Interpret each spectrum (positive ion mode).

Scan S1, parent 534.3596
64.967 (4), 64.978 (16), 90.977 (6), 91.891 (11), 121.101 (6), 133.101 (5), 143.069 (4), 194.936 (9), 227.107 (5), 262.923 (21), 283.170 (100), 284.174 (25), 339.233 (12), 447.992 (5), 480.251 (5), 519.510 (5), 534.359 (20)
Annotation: By mass alone: 133.101 C10H13+, 121.101 C9H13+. Elutes at 4.9 min.

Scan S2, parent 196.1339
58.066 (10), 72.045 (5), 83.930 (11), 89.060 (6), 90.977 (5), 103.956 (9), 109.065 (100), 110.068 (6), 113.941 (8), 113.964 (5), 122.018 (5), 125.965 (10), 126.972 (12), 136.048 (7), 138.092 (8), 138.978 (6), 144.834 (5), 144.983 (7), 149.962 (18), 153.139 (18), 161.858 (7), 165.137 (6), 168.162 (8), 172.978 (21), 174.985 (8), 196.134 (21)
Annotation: Peaks explained: 138.092 C8H12NO+, 109.065 C7H9O+, 72.045 C3H6NO+, 58.066 C3H8N+. Tentative composition C11H18NO2+. Elutes at 2.4 min.

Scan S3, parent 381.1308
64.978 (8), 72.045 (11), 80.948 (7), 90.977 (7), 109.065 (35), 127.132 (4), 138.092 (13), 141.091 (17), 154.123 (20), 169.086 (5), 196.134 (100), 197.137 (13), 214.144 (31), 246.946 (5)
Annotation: Fragments: 196.134 C11H18NO2+, 109.065 C7H9O+. Tentative composition C18H25N2O3S2+. Elutes at 4.2 min.

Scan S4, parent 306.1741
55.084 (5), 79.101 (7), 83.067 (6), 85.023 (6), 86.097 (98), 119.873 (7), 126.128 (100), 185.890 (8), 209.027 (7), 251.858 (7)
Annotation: By mass alone: 126.128 C8H16N+, 86.097 C5H12N+. Possible markers: 86.097 (leucine or isoleucine immonium). Formula candidates: C14H28NO4S+ (49% of fragment height). Elutes at 3.1 min.

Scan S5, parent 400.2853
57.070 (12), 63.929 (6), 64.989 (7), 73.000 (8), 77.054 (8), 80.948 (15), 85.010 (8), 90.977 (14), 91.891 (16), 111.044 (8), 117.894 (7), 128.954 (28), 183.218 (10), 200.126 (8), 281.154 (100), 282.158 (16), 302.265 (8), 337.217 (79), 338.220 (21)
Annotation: Peaks explained: 337.217 C23H29O2+, 57.070 C4H9+. C25H38NO3+; most likely C25H34O3 as [M+NH4]+. No structure assigned. Some main peaks are unassigned, so the spectrum may be mixed. Elutes at 4.4 min.

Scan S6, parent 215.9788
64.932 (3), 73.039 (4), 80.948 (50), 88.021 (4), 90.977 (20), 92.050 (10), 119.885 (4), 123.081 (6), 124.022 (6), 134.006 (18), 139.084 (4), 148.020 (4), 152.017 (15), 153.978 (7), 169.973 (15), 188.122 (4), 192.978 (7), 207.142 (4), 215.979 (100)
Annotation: Neutral losses: CH2O2 to 169.973. Peaks explained: 169.973 C6H4NOS2+, 153.978 C6H4NS2+, 152.017 C7H6NOS+, 134.006 C7H4NS+, 124.022 C6H6NS+, 92.050 C6H6N+. Ion formula C7H6NO3S2+; adduct and structure open. Elutes at 2.3 min.

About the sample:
Source: Homo sapiens
Acquired on: Q Exactive
Run details: material: serum
Title: U19 T1000 Serum Untargeted Metabolomics
